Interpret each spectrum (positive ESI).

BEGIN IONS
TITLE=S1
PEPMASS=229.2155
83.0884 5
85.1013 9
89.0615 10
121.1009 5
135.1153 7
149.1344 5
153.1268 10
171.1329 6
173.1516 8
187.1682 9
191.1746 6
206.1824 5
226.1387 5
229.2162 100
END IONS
Ion formula C14H29O2+; adduct and structure open. It comes off at 5.9 min.

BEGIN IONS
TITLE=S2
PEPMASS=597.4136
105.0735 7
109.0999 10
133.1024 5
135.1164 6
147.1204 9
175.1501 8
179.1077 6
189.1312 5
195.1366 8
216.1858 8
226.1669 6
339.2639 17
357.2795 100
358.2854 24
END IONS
Low-mass fragments fit 135.1164 C10H15+, 109.0999 C8H13+. It comes off at 6.0 min.

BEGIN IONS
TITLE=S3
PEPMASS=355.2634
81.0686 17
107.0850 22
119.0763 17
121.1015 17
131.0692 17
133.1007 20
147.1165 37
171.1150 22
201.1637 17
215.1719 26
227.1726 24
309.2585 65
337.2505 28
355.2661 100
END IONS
Neutral losses: CH2O2 to 309.2585. Low-mass fragments fit 147.1165 C11H15+, 133.1007 C10H13+, 107.0850 C8H11+. It comes off at 5.5 min.

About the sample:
Source: Homo sapiens
Instrument: maXis
Study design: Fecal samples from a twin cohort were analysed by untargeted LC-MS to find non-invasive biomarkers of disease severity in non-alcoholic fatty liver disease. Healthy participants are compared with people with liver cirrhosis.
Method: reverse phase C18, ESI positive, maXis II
Material: feces
Clinical group: liver cirrhosis
Extract: methanol-water (1:1)
Project: twin study
MassIVE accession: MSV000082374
